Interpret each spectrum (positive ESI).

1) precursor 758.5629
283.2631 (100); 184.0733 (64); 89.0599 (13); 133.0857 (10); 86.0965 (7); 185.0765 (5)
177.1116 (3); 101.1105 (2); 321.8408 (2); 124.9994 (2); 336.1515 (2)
By mass alone: 89.0599 C4H9O2+, 86.0965 C5H12N+. RT = 431 s

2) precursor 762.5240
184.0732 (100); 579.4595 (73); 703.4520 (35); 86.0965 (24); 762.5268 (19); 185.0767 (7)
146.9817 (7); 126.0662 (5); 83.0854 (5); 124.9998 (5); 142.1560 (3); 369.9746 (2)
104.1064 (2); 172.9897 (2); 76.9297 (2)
Precursor loses C3H9N to 703.4520. By mass alone: 126.0662 C5H8N3O+, 86.0965 C5H12N+. RT = 443 s

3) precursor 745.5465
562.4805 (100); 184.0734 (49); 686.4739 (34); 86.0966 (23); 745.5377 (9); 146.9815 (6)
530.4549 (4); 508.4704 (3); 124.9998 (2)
Precursor loses C3H9N to 686.4739. By mass alone: 86.0966 C5H12N+. RT = 446 s

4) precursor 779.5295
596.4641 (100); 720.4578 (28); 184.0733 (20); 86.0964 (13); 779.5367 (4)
A weak lead: SM 36:4;O4, C41H77N2O8P, [M+Na]+. Estimated probability 0.82. RT = 447 s.
Fragment ions: 86.0964 C5H12N+ | 720.4578 C38H68NNaO8P+ (C3H9N lost) | 779.5367 C41H77N2NaO8P+ (precursor)

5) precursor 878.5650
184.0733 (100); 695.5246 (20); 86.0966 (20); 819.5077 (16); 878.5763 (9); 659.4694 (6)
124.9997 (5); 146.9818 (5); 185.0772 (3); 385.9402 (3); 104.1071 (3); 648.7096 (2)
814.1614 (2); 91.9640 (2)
Probably PC 44:12, C52H80NO8P, as [M+H]+. Estimated probability 0.82. RT = 454 s.
Fragment ions: 86.0966 C5H12N+ | 124.9997 C2H6O4P+ | 659.4694 C43H63O5+ | 878.5763 C52H81NO8P+ (precursor)

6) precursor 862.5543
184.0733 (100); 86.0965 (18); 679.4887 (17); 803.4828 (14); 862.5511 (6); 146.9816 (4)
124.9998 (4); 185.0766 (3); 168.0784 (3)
Precursor loses C3H9N to 803.4828. By mass alone: 86.0965 C5H12N+. RT = 462 s

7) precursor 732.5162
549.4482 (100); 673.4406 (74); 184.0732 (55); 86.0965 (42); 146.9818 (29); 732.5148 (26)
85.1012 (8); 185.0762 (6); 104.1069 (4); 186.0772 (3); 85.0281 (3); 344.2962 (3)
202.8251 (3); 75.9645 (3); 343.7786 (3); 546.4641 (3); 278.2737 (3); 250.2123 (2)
Precursor loses C3H9N to 673.4406. By mass alone: 86.0965 C5H12N+, 85.1012 C6H13+. RT = 478 s

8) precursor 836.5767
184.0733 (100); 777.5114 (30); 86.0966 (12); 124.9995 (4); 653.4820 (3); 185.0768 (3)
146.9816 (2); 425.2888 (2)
Best ion formula, uncertain: C47H83NO9P+. RT = 486 s.
Fragment ions: 86.0966 C5H12N+ | 124.9995 C2H6O4P+

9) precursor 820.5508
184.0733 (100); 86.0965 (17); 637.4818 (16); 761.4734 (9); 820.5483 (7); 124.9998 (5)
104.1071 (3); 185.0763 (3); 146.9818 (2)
Probably PC 38:7;O, C46H78NO9P, as [M+H]+. Estimated probability 0.86. RT = 489 s.
Fragment ions: 86.0965 C5H12N+ | 124.9998 C2H6O4P+ | 761.4734 C43H70O9P+ (C3H9N lost) | 820.5483 C46H79NO9P+ (precursor)

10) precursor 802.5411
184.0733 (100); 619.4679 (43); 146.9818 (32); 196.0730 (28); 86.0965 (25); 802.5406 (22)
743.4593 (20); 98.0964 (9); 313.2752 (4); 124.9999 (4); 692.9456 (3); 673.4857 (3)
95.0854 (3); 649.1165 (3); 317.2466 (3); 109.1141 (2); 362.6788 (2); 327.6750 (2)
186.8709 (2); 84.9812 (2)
Best ion formula, uncertain: C44H78NNaO8P+. Estimated probability 0.87. RT = 493 s.
Fragment ions: 86.0965 C5H12N+ | 98.0964 C6H12N+ | 146.9818 C2H5NaO4P+ | 313.2752 C19H37O3+ | 743.4593 C41H69NaO8P+ (C3H9N lost) | 802.5406 C44H78NNaO8P+ (precursor)

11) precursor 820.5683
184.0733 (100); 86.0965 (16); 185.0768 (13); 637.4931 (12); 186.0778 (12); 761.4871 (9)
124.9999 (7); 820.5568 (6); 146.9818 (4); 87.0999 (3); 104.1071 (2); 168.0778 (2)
Best ion formula, uncertain: C43H83NO11P+. Class: Glycerophospholipids. Estimated probability 0.63. RT = 501 s.
Fragment ions: 86.0965 C5H12N+ | 124.9999 C2H6O4P+ | 637.4931 C38H70O5P+

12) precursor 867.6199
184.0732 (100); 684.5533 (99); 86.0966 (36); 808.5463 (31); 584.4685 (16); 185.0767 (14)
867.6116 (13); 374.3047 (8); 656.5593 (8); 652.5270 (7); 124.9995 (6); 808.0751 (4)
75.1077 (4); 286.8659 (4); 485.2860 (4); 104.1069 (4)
Precursor loses C3H9N to 808.5463. By mass alone: 86.0966 C5H12N+. RT = 504 s

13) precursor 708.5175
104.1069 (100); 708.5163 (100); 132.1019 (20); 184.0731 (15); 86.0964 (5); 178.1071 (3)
Best ion formula, uncertain: C37H75NO9P+. Estimated probability 0.59. RT = 515 s.
Fragment ions: 86.0964 C5H12N+ | 104.1069 C5H14NO+ | 132.1019 C6H14NO2+ | 708.5163 C37H75NO9P+ (precursor)
Chance of each structure for C37H75NO9P [M]+: CCCCCCCCCCCCCCCC(=O)OCC(COP(=O)(O)OCC[N+](C)(C)C)OC(=O)CCCCCCCCCCCOC, p=25% | other, p=75%

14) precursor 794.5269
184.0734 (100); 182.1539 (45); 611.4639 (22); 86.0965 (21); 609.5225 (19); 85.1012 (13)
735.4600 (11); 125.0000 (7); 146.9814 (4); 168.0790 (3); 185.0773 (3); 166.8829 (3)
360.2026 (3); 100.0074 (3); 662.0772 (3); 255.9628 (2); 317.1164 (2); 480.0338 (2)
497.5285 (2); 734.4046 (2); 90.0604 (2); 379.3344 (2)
By mass alone: 86.0965 C5H12N+, 85.1012 C6H13+. RT = 536 s

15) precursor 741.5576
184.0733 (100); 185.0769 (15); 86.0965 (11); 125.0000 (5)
Probably SM 36:4;O3, C41H77N2O7P, as [M+H]+. Another ion of the same compound would help confirm this. Estimated probability 0.76. RT = 537 s.
Fragment ions: 86.0965 C5H12N+ | 125.0000 C2H6O4P+

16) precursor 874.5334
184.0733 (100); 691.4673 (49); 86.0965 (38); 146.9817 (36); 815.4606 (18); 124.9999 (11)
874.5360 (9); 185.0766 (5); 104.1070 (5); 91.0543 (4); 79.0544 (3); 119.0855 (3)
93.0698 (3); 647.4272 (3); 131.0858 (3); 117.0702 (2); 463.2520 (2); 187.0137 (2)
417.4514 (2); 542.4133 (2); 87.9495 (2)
Composition C50H78NNaO8P+; not identified further. Class: Glycerophospholipids. A better scan would help confirm this. Estimated probability 0.92. RT = 553 s.
Fragment ions: 86.0965 C5H12N+ | 104.1070 C5H14NO+ | 146.9817 C2H5NaO4P+ | 815.4606 C47H69NaO8P+ (C3H9N lost) | 874.5360 C50H78NNaO8P+ (precursor)

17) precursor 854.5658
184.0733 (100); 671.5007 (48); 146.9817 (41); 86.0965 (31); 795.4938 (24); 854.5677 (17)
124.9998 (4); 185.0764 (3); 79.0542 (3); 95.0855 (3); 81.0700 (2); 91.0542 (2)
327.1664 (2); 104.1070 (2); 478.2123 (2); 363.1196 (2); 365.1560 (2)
Best ion formula, uncertain: C48H82NNaO8P+. A better scan would help confirm this. Estimated probability 0.88. RT = 563 s.
Fragment ions: 86.0965 C5H12N+ | 146.9817 C2H5NaO4P+ | 795.4938 C45H73NaO8P+ (C3H9N lost) | 854.5677 C48H82NNaO8P+ (precursor)

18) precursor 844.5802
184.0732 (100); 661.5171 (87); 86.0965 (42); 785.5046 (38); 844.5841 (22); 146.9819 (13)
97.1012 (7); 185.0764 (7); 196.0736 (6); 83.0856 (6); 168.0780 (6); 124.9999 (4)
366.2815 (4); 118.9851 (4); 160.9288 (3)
Precursor loses C3H9N to 785.5046. By mass alone: 97.1012 C7H13+, 86.0965 C5H12N+, 83.0856 C6H11+. RT = 564 s

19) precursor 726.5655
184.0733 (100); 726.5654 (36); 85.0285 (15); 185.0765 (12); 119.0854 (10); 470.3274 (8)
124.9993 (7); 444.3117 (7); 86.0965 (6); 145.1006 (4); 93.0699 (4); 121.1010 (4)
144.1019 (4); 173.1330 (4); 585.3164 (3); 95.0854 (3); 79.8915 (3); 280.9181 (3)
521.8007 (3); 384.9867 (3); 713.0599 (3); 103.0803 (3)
By mass alone: 119.0854 C9H11+, 86.0965 C5H12N+, 85.0285 C4H5O2+. RT = 600 s

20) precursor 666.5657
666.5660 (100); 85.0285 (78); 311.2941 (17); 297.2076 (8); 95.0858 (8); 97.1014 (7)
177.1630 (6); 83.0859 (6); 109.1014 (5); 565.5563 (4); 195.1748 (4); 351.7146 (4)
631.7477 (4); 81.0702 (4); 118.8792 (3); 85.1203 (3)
Best ion formula, uncertain: C40H76NO6+. A better scan would help confirm this. Estimated probability 0.65. RT = 637 s.
Fragment ions: 81.0702 C6H9+ | 83.0859 C6H11+ | 85.0285 C4H5O2+ | 95.0858 C7H11+ | 97.1014 C7H13+ | 109.1014 C8H13+ | 177.1630 C13H21+ | 195.1748 C13H23O+ | 297.2076 C17H29O4+ | 311.2941 C20H39O2+ | 565.5563 C37H73O3+ | 666.5660 C40H76NO6+ (precursor)

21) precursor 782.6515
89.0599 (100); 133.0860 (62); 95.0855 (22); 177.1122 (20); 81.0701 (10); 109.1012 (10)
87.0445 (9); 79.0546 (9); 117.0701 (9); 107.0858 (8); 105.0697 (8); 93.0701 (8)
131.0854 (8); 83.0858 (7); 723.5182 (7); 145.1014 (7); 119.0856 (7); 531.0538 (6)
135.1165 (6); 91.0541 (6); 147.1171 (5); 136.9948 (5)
By mass alone: 147.1171 C11H15+, 145.1014 C11H13+, 135.1165 C10H15+, 133.0860 C6H13O3+, 131.0854 C10H11+, 119.0856 C9H11+, 117.0701 C9H9+, 109.1012 C8H13+, 107.0858 C8H11+, 105.0697 C8H9+, 95.0855 C7H11+, 93.0701 C7H9+, 91.0541 C7H7+, 89.0599 C4H9O2+, 87.0445 C4H7O2+, 83.0858 C6H11+, 81.0701 C6H9+, 79.0546 C6H7+. RT = 688 s

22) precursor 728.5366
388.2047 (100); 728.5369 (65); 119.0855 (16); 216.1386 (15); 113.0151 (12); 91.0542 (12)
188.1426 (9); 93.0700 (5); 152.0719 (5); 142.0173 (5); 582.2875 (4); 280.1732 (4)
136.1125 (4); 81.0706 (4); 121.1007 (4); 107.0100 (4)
By mass alone: 119.0855 C9H11+, 93.0700 C7H9+, 91.0542 C7H7+. RT = 698 s

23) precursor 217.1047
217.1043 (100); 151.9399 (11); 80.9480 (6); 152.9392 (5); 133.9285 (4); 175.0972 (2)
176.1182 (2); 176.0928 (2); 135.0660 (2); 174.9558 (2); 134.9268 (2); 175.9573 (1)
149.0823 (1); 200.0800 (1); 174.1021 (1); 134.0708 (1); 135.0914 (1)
By mass alone: 149.0823 C7H9N4+, 135.0914 C8H11N2+, 134.0708 C7H8N3+. RT = 824 s

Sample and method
Organism: Tunicata
Instrument: 6545 Q-TOF LC/MS
Preparation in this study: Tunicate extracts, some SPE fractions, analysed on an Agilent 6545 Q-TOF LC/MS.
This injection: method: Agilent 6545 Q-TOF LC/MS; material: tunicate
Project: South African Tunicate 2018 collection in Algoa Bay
